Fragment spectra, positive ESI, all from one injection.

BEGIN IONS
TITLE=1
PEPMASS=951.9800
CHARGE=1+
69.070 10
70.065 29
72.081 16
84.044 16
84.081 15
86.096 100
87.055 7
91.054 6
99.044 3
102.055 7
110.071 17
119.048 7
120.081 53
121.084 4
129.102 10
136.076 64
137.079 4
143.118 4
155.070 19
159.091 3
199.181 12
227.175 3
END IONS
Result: Fragments with one fitting formula: 120.081 C8H10N+, 102.055 C4H8NO2+, 91.054 C7H7+, 87.055 C3H7N2O+, 86.096 C5H12N+, 84.081 C5H10N+, 84.044 C4H6NO+, 72.081 C4H10N+, 70.065 C4H8N+, 69.070 C5H9+. Often a marker: 120.081 (phenylalanine immonium), 86.096 (leucine or isoleucine immonium), 84.044 (glutamate or glutamine fragment); isomers are possible. RT 4.8 min.

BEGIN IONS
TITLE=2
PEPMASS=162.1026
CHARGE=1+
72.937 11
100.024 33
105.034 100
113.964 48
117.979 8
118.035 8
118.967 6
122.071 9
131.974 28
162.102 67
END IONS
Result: Ion formula probably C9H12N3+. The call may need more than this one scan. RT 7.3 min.

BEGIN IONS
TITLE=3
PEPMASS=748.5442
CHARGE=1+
57.070 27 C4H9+
71.086 49 C5H11+
73.065 10 C4H9O+
83.086 9 C6H11+
85.101 27 C6H13+
87.044 7 C4H7O2+
89.060 100 C4H9O2+
117.091 9 C6H13O2+
133.086 66 C6H13O3+
177.112 14 C8H17O4+
185.108 6
199.210 6
272.313 7
435.227 7
472.446 9
609.558 8
END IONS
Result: Tentatively CCCCCCCCCCOCCOCCOCCOCCOCCOCCOCCOCCOCCOCCOCCOCCOCCO or a related isomer (C36H74O14, [M+NH4]+). Likely class: Organooxygen compounds. Estimated probability 0.59. RT 6.0 min.
Structure candidates for C36H74O14 [M+NH4]+, most likely first: CCCCCCCCCCOCCOCCOCCOCCOCCOCCOCCOCCOCCOCCOCCOCCOCCO, p=0.59 | other, p=0.41

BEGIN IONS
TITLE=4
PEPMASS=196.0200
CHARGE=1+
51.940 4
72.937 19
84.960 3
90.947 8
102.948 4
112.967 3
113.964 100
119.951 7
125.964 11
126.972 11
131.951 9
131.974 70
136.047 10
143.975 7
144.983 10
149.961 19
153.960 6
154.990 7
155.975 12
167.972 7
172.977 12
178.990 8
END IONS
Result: Likely inorganic or metal-containing ion. Estimated probability 0.80. RT 6.5 min.

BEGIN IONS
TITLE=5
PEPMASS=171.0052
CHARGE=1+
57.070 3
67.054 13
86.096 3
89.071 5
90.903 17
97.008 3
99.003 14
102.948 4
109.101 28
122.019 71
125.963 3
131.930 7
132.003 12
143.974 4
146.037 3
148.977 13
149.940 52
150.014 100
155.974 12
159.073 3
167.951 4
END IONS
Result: Unassigned. RT 7.0 min.

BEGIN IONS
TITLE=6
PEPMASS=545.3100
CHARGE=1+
83.049 10 C5H7O+
101.060 7 C5H9O2+
107.049 42 C7H7O+ hydroxybenzyl
149.059 11 C9H9O2+
159.080 7 C11H11O+
161.081 9 C7H13O4+
163.112 80 C11H15O+ from *Cc1ccc(O)c(C(C)(C)C)c1
267.123 100 C14H19O5+
323.185 55 C18H27O5+ from *CC(CO)(CO)COC(=O)CCc1ccc(O)c(C(C)(C)C)c1
415.175 24 C23H27O7+
471.235 8
495.767 6
END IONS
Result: [M+H]+ of C31H44O8, probably CC(C)(C)c1cc(CCC(=O)OCC(CO)(CO)COC(=O)CCc2ccc(O)c(C(C)(C)C)c2)ccc1O. Estimated probability 0.72. RT 7.8 min.
Structure candidates for C31H44O8 [M+H]+, most likely first: CC(C)(C)c1cc(CCC(=O)OCC(CO)(CO)COC(=O)CCc2ccc(O)c(C(C)(C)C)c2)ccc1O, p=0.72 | other, p=0.28

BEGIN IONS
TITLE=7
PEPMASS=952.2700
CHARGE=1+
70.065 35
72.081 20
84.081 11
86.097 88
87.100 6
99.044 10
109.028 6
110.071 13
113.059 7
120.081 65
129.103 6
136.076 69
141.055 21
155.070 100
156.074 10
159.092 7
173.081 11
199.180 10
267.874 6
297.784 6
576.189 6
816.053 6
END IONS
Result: Fragments with one fitting formula: 159.092 C10H11N2+, 136.076 C8H10NO+, 129.103 C6H13N2O+, 120.081 C8H10N+, 110.071 C5H8N3+, 86.097 C5H12N+, 84.081 C5H10N+, 72.081 C4H10N+, 70.065 C4H8N+. Often a marker: 136.076 (tyrosine immonium), 120.081 (phenylalanine immonium), 86.097 (leucine or isoleucine immonium); isomers are possible. RT 5.3 min.

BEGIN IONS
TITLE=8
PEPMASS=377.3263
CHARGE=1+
57.025 4
57.070 36 C4H9+
64.072 5
71.086 25 C5H11+
85.101 7 C6H13+
89.060 100
107.070 6 C4H11O3+
133.086 33
140.867 5
140.885 5
195.123 25 C8H19O5+
205.023 6
234.226 7
247.879 6
274.706 6
279.055 6
314.810 6
END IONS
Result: Tentatively 2-[2-[2-(2-tridecoxyethoxy)ethoxy]ethoxy]ethanol, CCCCCCCCCCCCCOCCOCCOCCOCCO or a related isomer (C21H44O5, [M+H]+). Estimated probability 0.56. RT 7.4 min.
Structure candidates for C21H44O5 [M+H]+, most likely first: 2-[2-[2-(2-tridecoxyethoxy)ethoxy]ethoxy]ethanol, CCCCCCCCCCCCCOCCOCCOCCOCCO, p=0.56 | other, p=0.44

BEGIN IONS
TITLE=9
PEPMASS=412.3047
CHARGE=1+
56.976 3
83.085 6 C6H11+
84.044 45 C4H6NO+
102.055 30 C4H8NO2+
109.101 6 C8H13+
130.050 89 C5H8NO3+
148.060 100 C5H10NO4+
178.151 4
318.327 4
END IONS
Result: Tentatively the lipid FA 18:1 amide of glutamic acid (C23H41NO5, [M+H]+). Estimated probability 0.52. RT 7.0 min.

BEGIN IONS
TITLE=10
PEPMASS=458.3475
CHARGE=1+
57.070 8 C4H9+
65.088 5
71.086 36 C5H11+
74.103 5
85.101 13 C6H13+
89.060 100
114.105 6
121.065 49 C8H9O+
133.086 55
165.091 44 C10H13O2+
177.112 10
209.117 14 C12H17O3+
247.205 13 C17H27O+
270.222 7
291.233 8
300.100 7
315.179 57 C16H27O6+
337.052 7
END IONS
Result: Tentatively CCCCCCCCCc1ccc(OCCOCCOCCOCCOCCO)cc1 or a related isomer (C25H44O6, [M+NH4]+). Likely class: Benzene and substituted derivatives. Estimated probability 0.51. RT 6.8 min.
Structure candidates for C25H44O6 [M+NH4]+, most likely first: CCCCCCC(C)(C)c1ccc(OCCOCCOCCOCCOCCO)cc1, p=0.28 | CCCCCCCCCc1ccc(OCCOCCOCCOCCOCCO)cc1, p=0.14 | other, p=0.58

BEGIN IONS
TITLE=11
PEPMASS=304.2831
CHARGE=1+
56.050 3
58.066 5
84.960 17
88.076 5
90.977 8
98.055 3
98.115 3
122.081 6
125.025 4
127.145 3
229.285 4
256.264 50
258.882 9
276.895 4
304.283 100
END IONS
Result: Fragments with one fitting formula: 122.081 C4H12NO3+, 88.076 C4H10NO+, 58.066 C3H8N+, 56.050 C3H6N+. RT 5.3 min.

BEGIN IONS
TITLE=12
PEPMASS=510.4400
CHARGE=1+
57.070 22 C4H9+
71.086 12 C5H11+
85.101 9 C6H13+
89.060 100
97.101 5 C7H13+
133.086 60
152.853 5
177.112 8
283.174 22 C12H27O7+
329.391 6
END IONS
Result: Tentatively CCCCCCCCCCCCCCCOCCOCCOCCOCCOCCOCCO or a related isomer (C27H56O7, [M+NH4]+). Likely class: Organooxygen compounds. Estimated probability 0.65. RT 8.0 min.
Structure candidates for C27H56O7 [M+NH4]+, most likely first: CCCCCCCCCCCCCCCOCCOCCOCCOCCOCCOCCO, p=0.65 | other, p=0.35

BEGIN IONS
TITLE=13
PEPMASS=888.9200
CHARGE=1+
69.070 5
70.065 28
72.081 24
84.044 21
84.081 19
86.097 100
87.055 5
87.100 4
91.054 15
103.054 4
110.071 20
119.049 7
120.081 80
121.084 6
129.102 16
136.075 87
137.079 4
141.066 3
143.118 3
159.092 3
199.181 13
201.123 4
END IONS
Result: Fragments with one fitting formula: 120.081 C8H10N+, 110.071 C5H8N3+, 91.054 C7H7+, 87.055 C3H7N2O+, 86.097 C5H12N+, 84.081 C5H10N+, 84.044 C4H6NO+, 72.081 C4H10N+, 70.065 C4H8N+, 69.070 C5H9+. Often a marker: 120.081 (phenylalanine immonium), 110.071 (histidine immonium), 86.097 (leucine or isoleucine immonium); isomers are possible. RT 4.6 min.

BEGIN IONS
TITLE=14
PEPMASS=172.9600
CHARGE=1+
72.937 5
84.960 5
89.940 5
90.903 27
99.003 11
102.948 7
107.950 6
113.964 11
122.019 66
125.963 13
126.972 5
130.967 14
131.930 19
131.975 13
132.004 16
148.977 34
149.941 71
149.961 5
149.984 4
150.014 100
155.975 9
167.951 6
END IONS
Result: Likely inorganic or metal-containing ion. Estimated probability 0.80. RT 12.0 min.

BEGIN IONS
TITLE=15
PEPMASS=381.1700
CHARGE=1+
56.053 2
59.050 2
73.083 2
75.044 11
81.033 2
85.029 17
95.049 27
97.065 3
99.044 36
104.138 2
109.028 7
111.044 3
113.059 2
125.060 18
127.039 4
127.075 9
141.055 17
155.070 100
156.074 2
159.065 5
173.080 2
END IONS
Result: Candidate ion formulas, none certain: C23H25O5+ 0.83. Top candidate: [M+H]+ of C23H24O5. Under C23H25O5+: main product ions: 159.065 C7H11O4+, 155.070 C8H11O3+, 141.055 C7H9O3+, 127.075 C7H11O2+, 127.039 C6H7O3+, 125.060 C7H9O2+, 109.028 C6H5O2+, 99.044 C5H7O2+, 95.049 C6H7O+, 85.029 C4H5O2+, 75.044 C3H7O2+. RT 5.0 min.

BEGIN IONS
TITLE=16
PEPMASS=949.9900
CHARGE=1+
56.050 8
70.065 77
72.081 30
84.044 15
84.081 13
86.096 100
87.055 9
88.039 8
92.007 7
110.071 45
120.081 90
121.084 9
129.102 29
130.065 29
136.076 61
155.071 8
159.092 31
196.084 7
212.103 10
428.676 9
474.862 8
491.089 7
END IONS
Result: Fragments with one fitting formula: 159.092 C10H11N2+, 155.071 C8H11O3+, 130.065 C9H8N+, 129.102 C6H13N2O+, 120.081 C8H10N+, 88.039 C3H6NO2+, 87.055 C3H7N2O+, 86.096 C5H12N+, 84.081 C5H10N+, 84.044 C4H6NO+, 72.081 C4H10N+, 70.065 C4H8N+, 56.050 C3H6N+. Often a marker: 159.092 (tryptophan immonium), 130.065 (indole methylene), 120.081 (phenylalanine immonium); isomers are possible. RT 5.1 min.

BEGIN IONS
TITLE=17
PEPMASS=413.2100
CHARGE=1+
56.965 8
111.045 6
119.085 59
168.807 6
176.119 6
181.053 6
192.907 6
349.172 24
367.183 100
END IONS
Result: Candidate ion formulas, none certain: C20H33N2O5S+ 0.18. Fragments with one fitting formula: 119.085 C9H11+, 111.045 C6H7O2+. RT 6.4 min.

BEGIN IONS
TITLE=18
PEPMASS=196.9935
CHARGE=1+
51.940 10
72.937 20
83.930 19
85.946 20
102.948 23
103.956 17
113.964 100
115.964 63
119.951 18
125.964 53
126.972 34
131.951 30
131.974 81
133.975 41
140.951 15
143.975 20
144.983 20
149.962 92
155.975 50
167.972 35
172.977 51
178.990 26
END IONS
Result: Likely inorganic or metal-containing ion. Estimated probability 0.80. RT 7.7 min.

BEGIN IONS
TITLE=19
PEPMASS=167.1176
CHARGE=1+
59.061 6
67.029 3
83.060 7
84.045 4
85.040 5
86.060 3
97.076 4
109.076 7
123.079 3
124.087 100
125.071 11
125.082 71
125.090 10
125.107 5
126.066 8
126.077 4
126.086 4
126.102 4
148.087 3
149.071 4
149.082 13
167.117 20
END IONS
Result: Ion formula probably C9H15N2O+. The call may need more than this one scan. RT 11.7 min.

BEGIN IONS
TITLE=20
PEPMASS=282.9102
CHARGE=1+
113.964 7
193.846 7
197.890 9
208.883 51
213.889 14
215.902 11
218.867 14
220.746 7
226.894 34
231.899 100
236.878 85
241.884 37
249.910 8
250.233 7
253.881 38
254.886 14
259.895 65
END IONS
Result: Likely inorganic or metal-containing ion. Estimated probability 0.80. RT 12.4 min.

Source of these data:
Source: Homo sapiens
MS platform: Q Exactive
Preparation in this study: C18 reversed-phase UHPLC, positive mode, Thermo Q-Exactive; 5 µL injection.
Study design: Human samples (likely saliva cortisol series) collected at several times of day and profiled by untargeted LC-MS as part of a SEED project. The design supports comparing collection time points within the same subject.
Time: waking
Method: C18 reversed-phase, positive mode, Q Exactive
Dataset: SEED - - part 1 Jan 2018
MassIVE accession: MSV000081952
